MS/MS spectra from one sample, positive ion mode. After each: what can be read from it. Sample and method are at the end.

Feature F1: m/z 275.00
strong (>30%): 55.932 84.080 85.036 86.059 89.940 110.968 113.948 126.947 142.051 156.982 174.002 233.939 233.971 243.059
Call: Reads as inorganic or metal-containing ion. This scan alone may not settle the call. (p = 0.78). Elutes at 111 s.

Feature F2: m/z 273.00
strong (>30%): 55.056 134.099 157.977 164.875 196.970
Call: Reads as inorganic or metal-containing ion. This scan alone may not settle the call. (p = 0.78). Elutes at 111 s.

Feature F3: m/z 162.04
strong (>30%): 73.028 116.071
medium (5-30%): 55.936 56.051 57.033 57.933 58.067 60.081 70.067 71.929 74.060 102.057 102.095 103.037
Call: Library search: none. No formula scored well. Small ions: 74.060 C3H8NO+, 73.028 C3H5O2+, 57.033 C3H5O+. Elutes at 112 s.

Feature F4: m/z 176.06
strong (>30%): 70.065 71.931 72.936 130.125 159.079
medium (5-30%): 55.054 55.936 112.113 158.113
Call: Reads as inorganic or metal-containing ion. This scan alone may not settle the call. (p = 0.78). Elutes at 112 s.

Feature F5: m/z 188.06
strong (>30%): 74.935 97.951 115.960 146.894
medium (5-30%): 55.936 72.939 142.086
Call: Reads as inorganic or metal-containing ion. (p = 0.80). Elutes at 112 s.

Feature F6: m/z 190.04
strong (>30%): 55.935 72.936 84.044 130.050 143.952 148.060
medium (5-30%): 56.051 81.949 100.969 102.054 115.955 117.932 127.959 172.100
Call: Reads as inorganic or metal-containing ion. This scan alone may not settle the call. (p = 0.78). Elutes at 112 s.

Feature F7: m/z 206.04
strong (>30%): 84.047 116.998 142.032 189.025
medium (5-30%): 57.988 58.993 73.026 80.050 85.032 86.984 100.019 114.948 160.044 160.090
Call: Reads as inorganic or metal-containing ion. This scan alone may not settle the call. (p = 0.78). Elutes at 112 s.

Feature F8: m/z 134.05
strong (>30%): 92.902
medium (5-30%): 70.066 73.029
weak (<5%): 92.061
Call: Reads as inorganic or metal-containing ion. This scan alone may not settle the call. (p = 0.78). Elutes at 112 s.

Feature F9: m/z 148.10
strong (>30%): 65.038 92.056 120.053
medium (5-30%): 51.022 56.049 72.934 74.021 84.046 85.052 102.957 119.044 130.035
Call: Reads as inorganic or metal-containing ion. This scan alone may not settle the call. (p = 0.78). Elutes at 112 s.

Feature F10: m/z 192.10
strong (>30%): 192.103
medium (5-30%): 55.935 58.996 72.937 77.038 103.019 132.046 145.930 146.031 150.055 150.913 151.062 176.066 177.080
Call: Reads as inorganic or metal-containing ion. This scan alone may not settle the call. (p = 0.78). Elutes at 112 s.

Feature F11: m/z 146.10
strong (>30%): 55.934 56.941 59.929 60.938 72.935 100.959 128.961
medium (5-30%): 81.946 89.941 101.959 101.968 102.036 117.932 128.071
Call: Reads as inorganic or metal-containing ion. (p = 0.80). Elutes at 113 s.

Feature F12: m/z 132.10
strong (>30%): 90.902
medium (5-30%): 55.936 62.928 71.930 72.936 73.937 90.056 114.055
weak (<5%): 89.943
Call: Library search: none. No formula scored well. The spectrum may be mixed. Elutes at 113 s.

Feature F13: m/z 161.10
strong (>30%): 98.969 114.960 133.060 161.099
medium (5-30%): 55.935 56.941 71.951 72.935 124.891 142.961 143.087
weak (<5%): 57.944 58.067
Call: Reads as inorganic or metal-containing ion. (p = 0.80). Elutes at 113 s.

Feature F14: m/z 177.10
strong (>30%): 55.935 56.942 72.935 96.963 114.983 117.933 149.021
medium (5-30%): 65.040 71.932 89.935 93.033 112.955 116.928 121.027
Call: Reads as inorganic or metal-containing ion. (p = 0.80). Elutes at 113 s.

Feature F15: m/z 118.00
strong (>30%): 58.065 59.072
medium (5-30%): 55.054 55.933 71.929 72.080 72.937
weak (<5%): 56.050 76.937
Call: Reads as inorganic or metal-containing ion. This scan alone may not settle the call. (p = 0.78). Elutes at 113 s.

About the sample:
Species: Mus musculus
MS platform: ABI Sciex 5600 TripleTOF
Run details: genotype: Ahr heterozygous (Ahr+/-); treatment: none (chow diet); material: serum; chromatography: Reversed phase; ACQUITY UPLC BEH C18 (100 x 2.1mm,1.7um)
Study: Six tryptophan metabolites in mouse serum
